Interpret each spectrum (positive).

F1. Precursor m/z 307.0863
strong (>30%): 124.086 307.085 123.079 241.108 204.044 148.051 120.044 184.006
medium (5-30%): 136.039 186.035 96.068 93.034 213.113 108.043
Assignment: [M+H]+ of C13H14N4O3S, probably Cc1cc(C)nc(NS(=O)(=O)c2ccc(NC=O)cc2)n1. Likely class: Benzene and substituted derivatives. It comes off at 3.8 min.
Peaks: 93.034: C6H5O+; 120.044: C7H6NO+; 124.086: C6H10N3+; 136.039: C7H6NO2+; 148.051: C7H6N3O+; 184.006: C7H6NO3S+; 204.044: C6H10N3O3S+; 213.113: C12H13N4+; 241.108: C13H13N4O+; 307.085: C13H15N4O3S+ (precursor)
Ranked candidates for C13H14N4O3S [M+H]+: Cc1cc(C)nc(NS(=O)(=O)c2ccc(NC=O)cc2)n1 (72%); not listed (28%)

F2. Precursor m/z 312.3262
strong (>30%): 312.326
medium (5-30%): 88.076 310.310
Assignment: C20H42NO+; most likely C20H41NO as [M+H]+. No structure assigned. It comes off at 9.3 min.
Peaks: 88.076: C4H10NO+; 312.326: C20H42NO+ (precursor)
Ranked candidates for C20H41NO [M+H]+: 4-hexadecylmorpholine, CCCCCCCCCCCCCCCCN1CCOCC1 (34%); not listed (66%)

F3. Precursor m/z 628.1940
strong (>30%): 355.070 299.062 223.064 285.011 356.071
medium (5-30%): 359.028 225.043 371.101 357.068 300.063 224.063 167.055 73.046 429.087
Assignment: Likely siloxane background ion. It comes off at 9.4 min.

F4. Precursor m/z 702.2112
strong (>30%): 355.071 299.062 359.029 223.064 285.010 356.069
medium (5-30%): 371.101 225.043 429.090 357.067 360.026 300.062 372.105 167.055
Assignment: Likely siloxane background ion. It comes off at 9.9 min.

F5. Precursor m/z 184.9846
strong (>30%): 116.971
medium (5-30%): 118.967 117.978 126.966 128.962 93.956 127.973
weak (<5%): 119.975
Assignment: Likely inorganic or metal-containing ion. It comes off at 10.1 min.

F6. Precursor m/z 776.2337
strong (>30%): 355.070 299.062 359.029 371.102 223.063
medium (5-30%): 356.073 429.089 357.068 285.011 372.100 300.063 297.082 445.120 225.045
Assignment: Likely siloxane background ion. It comes off at 10.3 min.

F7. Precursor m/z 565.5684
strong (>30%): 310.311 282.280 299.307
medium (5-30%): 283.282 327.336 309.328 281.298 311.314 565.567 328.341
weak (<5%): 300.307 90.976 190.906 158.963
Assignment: [M+H]+ of C36H72N2O2; probably N-[2-(hexadecanoylamino)ethyl]octadecanamide, CCCCCCCCCCCCCCCCCC(=O)NCCNC(=O)CCCCCCCCCCCCCCC or a near isomer. Likely class: Fatty Acyls. It comes off at 10.7 min.
Peaks: 282.280: C18H36NO+; 299.307: C18H39N2O+; 309.328: C20H41N2+; 310.311: C20H40NO+; 327.336: C20H43N2O+; 565.567: C36H73N2O2+ (precursor)
Ranked candidates for C36H72N2O2 [M+H]+: N-[2-(hexadecanoylamino)ethyl]octadecanamide, CCCCCCCCCCCCCCCCCC(=O)NCCNC(=O)CCCCCCCCCCCCCCC (73%); not listed (27%)

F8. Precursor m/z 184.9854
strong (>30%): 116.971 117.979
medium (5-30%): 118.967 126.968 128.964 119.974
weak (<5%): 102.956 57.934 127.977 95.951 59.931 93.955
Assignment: Likely inorganic or metal-containing ion. It comes off at 10.8 min.

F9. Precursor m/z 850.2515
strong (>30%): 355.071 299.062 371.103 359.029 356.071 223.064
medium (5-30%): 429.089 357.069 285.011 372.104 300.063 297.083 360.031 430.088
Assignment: Likely siloxane background ion. It comes off at 10.8 min.

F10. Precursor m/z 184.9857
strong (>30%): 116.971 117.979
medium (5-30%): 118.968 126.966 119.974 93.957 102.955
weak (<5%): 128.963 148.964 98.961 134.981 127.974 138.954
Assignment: Likely inorganic or metal-containing ion. It comes off at 11.3 min.

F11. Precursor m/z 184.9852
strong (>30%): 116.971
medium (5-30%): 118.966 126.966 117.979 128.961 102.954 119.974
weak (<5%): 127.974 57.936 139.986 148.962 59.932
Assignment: Likely inorganic or metal-containing ion. It comes off at 11.8 min.

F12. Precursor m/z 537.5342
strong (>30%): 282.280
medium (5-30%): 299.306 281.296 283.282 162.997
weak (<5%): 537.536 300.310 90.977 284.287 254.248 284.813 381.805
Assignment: Tentatively N-[2-(hexadecanoylamino)ethyl]hexadecanamide, CCCCCCCCCCCCCCCC(=O)NCCNC(=O)CCCCCCCCCCCCCCC or a related isomer (C34H68N2O2, [M+H]+). Likely class: Fatty Acyls. It comes off at 11.9 min.
Peaks: 281.296: C18H37N2+; 282.280: C18H36NO+; 299.306: C18H39N2O+; 537.536: C34H69N2O2+ (precursor)
Ranked candidates for C34H68N2O2 [M+H]+: N-[2-(hexadecanoylamino)ethyl]hexadecanamide, CCCCCCCCCCCCCCCC(=O)NCCNC(=O)CCCCCCCCCCCCCCC (68%); not listed (32%)

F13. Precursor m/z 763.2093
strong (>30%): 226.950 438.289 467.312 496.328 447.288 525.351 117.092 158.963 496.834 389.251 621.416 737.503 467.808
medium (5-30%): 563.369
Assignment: No annotation. It comes off at 12.0 min.

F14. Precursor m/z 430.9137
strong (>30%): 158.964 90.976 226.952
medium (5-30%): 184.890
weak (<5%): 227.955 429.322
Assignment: Likely inorganic or metal-containing ion. It comes off at 12.2 min.

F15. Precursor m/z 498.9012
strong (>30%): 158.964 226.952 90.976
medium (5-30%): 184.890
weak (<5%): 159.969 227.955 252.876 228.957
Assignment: Likely salt cluster ion: C7H3O10F6Na6+. It comes off at 12.3 min.

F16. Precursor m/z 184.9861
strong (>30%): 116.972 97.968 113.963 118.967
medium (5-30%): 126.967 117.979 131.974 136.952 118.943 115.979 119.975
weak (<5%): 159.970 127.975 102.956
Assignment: Likely inorganic or metal-containing ion. It comes off at 12.4 min.

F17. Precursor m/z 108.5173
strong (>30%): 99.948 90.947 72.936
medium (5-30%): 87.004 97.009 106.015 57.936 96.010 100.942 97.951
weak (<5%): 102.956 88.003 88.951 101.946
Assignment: Likely inorganic or metal-containing ion. A better scan would help confirm this. It comes off at 12.4 min.

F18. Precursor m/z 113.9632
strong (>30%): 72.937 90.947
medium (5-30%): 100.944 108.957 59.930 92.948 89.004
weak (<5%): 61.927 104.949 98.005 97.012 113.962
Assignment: Likely inorganic or metal-containing ion. It comes off at 12.4 min.

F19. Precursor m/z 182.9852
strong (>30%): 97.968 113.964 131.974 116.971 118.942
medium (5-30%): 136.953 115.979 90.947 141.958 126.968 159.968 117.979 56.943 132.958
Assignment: Likely inorganic or metal-containing ion. It comes off at 12.4 min.

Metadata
Acquired on: impact
Run details: run type: blank; method: C18 reversed-phase UHPLC, positive mode, Bruker maXis Impact
Tags: GNPS, Metabolomics
